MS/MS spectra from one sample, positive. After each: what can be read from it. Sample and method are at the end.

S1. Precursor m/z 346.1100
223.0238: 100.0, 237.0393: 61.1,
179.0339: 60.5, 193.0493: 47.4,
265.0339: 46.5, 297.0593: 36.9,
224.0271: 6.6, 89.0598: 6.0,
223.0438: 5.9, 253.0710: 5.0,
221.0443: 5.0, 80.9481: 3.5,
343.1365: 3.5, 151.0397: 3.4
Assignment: Formula candidates: C12H21NNaO9+ (score 0.51, explains 77%). Top candidate: [M+Na]+ of C12H21NO9. If C12H21NNaO9+: main product ions: 253.0710 C12H13O6+, 237.0393 C11H9O6+, 223.0438 C7H11O8+, 223.0238 C10H7O6+, 221.0443 C11H9O5+, 193.0493 C10H9O4+, 179.0339 C9H7O4+, 89.0598 C4H9O2+. It comes off at 2.4 min.

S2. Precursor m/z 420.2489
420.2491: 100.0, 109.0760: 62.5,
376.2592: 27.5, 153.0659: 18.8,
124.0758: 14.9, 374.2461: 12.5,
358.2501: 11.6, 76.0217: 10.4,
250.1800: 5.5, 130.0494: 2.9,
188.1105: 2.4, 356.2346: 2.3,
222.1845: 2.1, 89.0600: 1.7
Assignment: Tentative composition C22H34N3O5+. (p = 0.68). It comes off at 2.5 min.
Peak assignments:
- 109.0760 C6H9N2+
- 124.0758 C7H10NO+
- 130.0494 C5H8NO3+
- 153.0659 C7H9N2O2+
- 250.1800 C15H24NO2+
- 358.2501 C21H32N3O2+ loss of CH2O3
- 376.2592 C21H34N3O3+ loss of CO2
- 420.2491 C22H34N3O5+ (precursor)

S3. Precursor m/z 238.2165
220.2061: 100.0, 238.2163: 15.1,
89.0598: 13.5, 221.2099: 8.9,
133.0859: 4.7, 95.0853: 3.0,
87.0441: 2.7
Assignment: Tentative composition C15H28NO+. (p = 0.87). It comes off at 2.8 min.
Peak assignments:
- 220.2061 C15H26N+ loss of H2O
- 238.2163 C15H28NO+ (precursor)

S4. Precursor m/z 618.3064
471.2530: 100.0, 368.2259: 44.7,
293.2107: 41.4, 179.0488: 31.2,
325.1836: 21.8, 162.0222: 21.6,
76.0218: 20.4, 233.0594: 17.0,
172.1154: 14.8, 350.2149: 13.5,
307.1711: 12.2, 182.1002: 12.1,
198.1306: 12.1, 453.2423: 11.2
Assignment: Unassigned. It comes off at 3.0 min.

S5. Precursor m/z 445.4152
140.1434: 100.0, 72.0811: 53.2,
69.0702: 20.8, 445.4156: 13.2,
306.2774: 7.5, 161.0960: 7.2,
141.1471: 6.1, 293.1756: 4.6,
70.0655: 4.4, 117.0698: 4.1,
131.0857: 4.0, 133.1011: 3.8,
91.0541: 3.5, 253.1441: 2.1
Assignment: [M+H]+ of C29H52N2O; best candidate, uncertain: CC(C)=CCNCCCCN(CC=C(C)C)CC1C(C)=CCC2C(C)(C)C(O)CCC12C. (p = 0.55). It comes off at 3.1 min.
Possible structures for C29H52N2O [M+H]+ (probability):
- CC(C)=CCNCCCCN(CC=C(C)C)CC1C(C)=CCC2C(C)(C)C(O)CCC12C (55%)
- other (45%)
Peak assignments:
- 69.0702 C5H9+
- 70.0655 C4H8N+
- 72.0811 C4H10N+
- 117.0698 C9H9+
- 140.1434 C9H18N+
- 161.0960 C11H13O+
- 445.4156 C29H53N2O+ (precursor)

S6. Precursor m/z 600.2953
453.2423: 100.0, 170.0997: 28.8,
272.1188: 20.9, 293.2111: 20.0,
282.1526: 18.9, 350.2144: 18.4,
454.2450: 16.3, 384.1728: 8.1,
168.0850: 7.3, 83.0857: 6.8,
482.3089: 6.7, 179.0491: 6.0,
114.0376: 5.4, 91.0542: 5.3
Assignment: Small ions: 91.0542 C7H7+, 83.0857 C6H11+. It comes off at 3.1 min.

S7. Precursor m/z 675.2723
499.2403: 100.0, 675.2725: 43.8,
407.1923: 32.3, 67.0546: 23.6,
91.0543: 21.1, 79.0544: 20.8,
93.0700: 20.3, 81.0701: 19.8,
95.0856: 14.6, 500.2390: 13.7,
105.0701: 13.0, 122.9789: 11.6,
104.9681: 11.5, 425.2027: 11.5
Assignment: Neutral losses: C6H8O6 to 499.2403. Small ions: 105.0701 C8H9+, 95.0856 C7H11+, 93.0700 C7H9+, 91.0543 C7H7+, 81.0701 C6H9+, 79.0544 C6H7+, 67.0546 C5H7+. It comes off at 3.1 min.

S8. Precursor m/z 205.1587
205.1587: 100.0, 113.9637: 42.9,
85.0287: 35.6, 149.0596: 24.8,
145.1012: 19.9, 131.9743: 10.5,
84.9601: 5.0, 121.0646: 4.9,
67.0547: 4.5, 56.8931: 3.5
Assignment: The ion is C14H21O+. A better scan would help confirm this. It comes off at 3.2 min.

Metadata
Source given for the study: environmental samples
Acquired on: Q Exactive
Preparation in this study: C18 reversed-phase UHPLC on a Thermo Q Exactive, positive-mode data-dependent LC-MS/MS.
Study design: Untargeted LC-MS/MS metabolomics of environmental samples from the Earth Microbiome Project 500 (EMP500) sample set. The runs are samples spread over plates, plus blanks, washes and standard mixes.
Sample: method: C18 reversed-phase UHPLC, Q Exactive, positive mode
Project: EMP 500 Metabolomics
